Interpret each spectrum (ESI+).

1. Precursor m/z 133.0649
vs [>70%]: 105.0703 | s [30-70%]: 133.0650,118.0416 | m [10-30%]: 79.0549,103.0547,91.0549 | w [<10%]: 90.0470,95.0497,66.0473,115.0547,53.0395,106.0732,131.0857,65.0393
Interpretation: Likely formula C9H8O ([M+H]+, ion C9H9O+). Confidence 0.72. Energy setting: 27.5.
Peaks:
  53.0395: C4H5+ loss of C5H4O
  79.0549: C6H7+ loss of C3H2O
  91.0549: C7H7+ loss of C2H2O
  95.0497: C6H7O+ loss of C3H2
  103.0547: C8H7+ loss of CH2O
  105.0703: C8H9+ loss of CO
  115.0547: C9H7+ loss of H2O
  118.0416: C8H6O+•
  133.0650: precursor
Candidates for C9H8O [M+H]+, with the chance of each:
  6-methyl-1-benzofuran, Cc1ccc2ccoc2c1, p=0.04
  4-Methylbenzofuran, Cc1cccc2occc12, p=0.03
  5-methyl-1-benzofuran, Cc1ccc2occc2c1, p=0.03
  not listed, p=0.90

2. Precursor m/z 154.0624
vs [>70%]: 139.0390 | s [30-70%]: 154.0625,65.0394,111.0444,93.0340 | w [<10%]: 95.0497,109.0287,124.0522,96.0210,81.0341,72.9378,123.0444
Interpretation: By mass alone: 139.0390 C7H7O3+, 111.0444 C6H7O2+, 109.0287 C6H5O2+, 95.0497 C6H7O+, 93.0340 C6H5O+. Candidate ion formulas, none certain: C4H13NO3P+, score 0.22. Energy setting: 27.5.

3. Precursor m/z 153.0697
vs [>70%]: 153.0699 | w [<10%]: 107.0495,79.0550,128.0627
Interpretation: Tentative composition C12H9+. Energy setting: 27.5.

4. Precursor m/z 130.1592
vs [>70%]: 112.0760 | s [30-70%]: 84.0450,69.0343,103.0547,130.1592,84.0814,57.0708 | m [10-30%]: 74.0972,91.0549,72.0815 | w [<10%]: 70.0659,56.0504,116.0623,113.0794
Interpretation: Tentative composition C8H20N+. This spectrum alone may not be enough to confirm it. Some main peaks are unassigned, so the spectrum may be mixed. Energy setting: 27.5.

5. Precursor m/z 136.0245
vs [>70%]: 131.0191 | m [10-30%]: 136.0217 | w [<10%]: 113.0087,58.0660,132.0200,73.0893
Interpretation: Reads as magnesium adduct ion (MgC5H6NO2+). Confidence 0.58. Energy setting: 27.5.

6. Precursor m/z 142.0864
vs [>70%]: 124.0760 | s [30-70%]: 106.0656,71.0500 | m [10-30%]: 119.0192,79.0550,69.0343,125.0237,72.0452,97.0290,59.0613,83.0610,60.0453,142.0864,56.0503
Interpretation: Likely formula C7H11NO2 ([M+H]+, ion C7H12NO2+). Confidence 0.72. Energy setting: 27.5.
Peaks:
  56.0503: C3H6N+ loss of C4H6O2
  60.0453: C2H6NO+ loss of C5H6O
  69.0343: C4H5O+ loss of C3H7NO
  71.0500: C4H7O+ loss of C3H5NO
  72.0452: C3H6NO+ loss of C4H6O
  79.0550: C6H7+ loss of CH5NO2
  97.0290: C5H5O2+ loss of C2H7N
  106.0656: C7H8N+ loss of 2 H2O
  124.0760: C7H10NO+ loss of H2O
  142.0864: precursor

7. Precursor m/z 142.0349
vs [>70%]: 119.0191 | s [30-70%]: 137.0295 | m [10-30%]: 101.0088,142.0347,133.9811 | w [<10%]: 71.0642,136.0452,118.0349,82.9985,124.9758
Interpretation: Reads as magnesium adduct ion (MgC4H8NO3+). Confidence 0.95. Energy setting: 27.5.

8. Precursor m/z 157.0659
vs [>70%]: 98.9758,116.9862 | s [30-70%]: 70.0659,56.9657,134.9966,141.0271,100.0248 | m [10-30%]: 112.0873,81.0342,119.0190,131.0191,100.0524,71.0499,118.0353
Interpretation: By mass alone: 112.0873 C5H10N3+. Energy setting: 27.5.

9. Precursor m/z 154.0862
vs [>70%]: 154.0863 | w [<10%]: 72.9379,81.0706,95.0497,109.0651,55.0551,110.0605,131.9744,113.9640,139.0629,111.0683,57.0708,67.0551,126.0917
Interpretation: Composition C8H12NO2+; not identified further. Confidence 0.98. Energy setting: 27.5.
Peaks:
  55.0551: C4H7+ loss of C4H5NO2
  57.0708: C4H9+ loss of C4H3NO2
  67.0551: C5H7+ loss of C3H5NO2
  81.0706: C6H9+ loss of C2H3NO2
  95.0497: C6H7O+ loss of C2H5NO
  109.0651: C7H9O+ loss of CH3NO
  110.0605: C6H8NO+ loss of C2H4O
  126.0917: C7H12NO+ loss of CO
  139.0629: C7H9NO2+•
  154.0863: precursor

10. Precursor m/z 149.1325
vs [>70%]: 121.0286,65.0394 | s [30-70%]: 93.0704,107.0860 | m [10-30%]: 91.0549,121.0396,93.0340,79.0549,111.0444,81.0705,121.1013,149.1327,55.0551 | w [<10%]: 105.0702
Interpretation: Composition C11H17+; not identified further. Confidence 1.00. Energy setting: 27.5.
Peaks:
  55.0551: C4H7+ loss of C7H10
  65.0394: C5H5+ loss of C6H12
  79.0549: C6H7+ loss of C5H10
  81.0705: C6H9+ loss of C5H8
  91.0549: C7H7+ loss of C4H10
  93.0704: C7H9+ loss of C4H8
  105.0702: C8H9+ loss of C3H8
  107.0860: C8H11+ loss of C3H6
  121.1013: C9H13+ loss of C2H4
  149.1327: precursor

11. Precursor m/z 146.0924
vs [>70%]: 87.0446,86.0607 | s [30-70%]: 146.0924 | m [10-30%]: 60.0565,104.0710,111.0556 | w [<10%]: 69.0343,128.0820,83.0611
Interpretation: [M+H]+ of C5H11N3O2, probably 4-guanidinobutanoic acid, NC(N)=NCCCC(=O)O. Class: Carboxylic acids and derivatives. Confidence 0.76. Energy setting: 27.5.
Peaks:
  69.0343: C4H5O+ loss of CH7N3O
  86.0607: C4H8NO+ loss of CH4N2O
  87.0446: C4H7O2+ from *CCCC(=O)O
  104.0710: C4H10NO2+ loss of CH2N2
  111.0556: C5H7N2O+ loss of H2O + NH3
  128.0820: C5H10N3O+ loss of H2O
  146.0924: precursor
Candidates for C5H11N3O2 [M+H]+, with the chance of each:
  4-guanidinobutanoic acid, NC(N)=NCCCC(=O)O, p=0.76
  not listed, p=0.24

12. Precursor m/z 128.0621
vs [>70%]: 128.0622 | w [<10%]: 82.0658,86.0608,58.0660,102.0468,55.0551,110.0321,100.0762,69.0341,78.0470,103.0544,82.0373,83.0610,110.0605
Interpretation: No annotation. Energy setting: 27.5.

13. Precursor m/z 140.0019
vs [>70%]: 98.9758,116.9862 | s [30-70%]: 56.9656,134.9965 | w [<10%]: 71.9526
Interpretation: Reads as inorganic or metal-containing ion. Confidence 0.80. Energy setting: 27.5.

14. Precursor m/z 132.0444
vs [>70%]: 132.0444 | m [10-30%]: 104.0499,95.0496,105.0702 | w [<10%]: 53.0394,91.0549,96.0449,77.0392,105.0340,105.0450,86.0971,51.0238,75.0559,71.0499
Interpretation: Composition C8H6NO+; not identified further. Energy setting: 27.5.

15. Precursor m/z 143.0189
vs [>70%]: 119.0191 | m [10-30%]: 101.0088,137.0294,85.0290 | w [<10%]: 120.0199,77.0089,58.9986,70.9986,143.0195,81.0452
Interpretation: Reads as magnesium adduct ion (MgC4H7O4+). Confidence 0.52. Energy setting: 27.5.

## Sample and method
Source given for the study: Liriodendron chinense
MS platform: Q Exactive
Data set: Reference metabolome of Liriodendron chinense, several tissues, redundant spectra removed
